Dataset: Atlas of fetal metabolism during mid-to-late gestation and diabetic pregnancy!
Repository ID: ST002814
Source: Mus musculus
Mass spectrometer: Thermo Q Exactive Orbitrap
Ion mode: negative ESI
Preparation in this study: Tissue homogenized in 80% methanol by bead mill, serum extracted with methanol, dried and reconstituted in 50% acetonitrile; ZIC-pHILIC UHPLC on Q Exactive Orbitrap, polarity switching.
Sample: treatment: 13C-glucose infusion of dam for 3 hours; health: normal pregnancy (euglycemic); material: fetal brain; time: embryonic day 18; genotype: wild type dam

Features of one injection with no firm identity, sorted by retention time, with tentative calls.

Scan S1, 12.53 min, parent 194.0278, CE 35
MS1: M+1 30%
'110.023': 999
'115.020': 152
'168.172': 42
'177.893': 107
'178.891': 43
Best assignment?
Reads as inorganic or metal-containing ion. A better scan would help confirm this. Estimated probability 0.78.

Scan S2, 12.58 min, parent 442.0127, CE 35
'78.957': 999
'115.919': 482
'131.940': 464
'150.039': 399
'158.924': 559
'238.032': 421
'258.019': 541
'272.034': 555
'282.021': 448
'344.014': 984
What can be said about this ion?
Tentative composition C10H14N5O11P2-.

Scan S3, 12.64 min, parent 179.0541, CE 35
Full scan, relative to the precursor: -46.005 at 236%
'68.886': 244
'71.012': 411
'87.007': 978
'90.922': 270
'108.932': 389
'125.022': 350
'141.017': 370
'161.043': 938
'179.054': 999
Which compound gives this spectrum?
Neutral losses: H2O to 161.043, 3 H2O to 125.022.

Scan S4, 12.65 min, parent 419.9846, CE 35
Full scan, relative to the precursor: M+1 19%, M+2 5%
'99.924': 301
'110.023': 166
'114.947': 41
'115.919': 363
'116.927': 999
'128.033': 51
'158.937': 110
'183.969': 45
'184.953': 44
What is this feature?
Reads as inorganic or metal-containing ion. Estimated probability 0.80.

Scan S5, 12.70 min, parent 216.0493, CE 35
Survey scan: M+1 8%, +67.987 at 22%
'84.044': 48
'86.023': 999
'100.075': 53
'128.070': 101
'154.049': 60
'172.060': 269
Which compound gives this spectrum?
C8H10NO6-; most likely C8H11NO6 as [M-H]-. No structure assigned.

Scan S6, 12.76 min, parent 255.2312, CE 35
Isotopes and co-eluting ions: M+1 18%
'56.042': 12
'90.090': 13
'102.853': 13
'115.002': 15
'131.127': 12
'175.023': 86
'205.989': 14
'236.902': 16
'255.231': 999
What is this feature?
C16H31O2-; most likely C16H32O2 as [M-H]-. No structure assigned.

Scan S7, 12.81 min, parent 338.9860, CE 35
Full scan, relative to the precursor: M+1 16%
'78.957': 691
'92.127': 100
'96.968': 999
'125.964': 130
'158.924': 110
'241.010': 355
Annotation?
Ion formula C6H13O12P2-; adduct and structure open. A better scan would help confirm this. Much of the strong signal is not assigned to this ion.

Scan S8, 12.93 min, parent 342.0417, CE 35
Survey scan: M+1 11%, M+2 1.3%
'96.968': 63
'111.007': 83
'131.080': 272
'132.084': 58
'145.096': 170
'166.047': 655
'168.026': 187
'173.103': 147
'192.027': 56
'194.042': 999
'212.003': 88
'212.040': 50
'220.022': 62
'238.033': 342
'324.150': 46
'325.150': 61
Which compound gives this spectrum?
Ion formula C11H13NNaO10-; adduct and structure open. This ion alone may not settle the call.
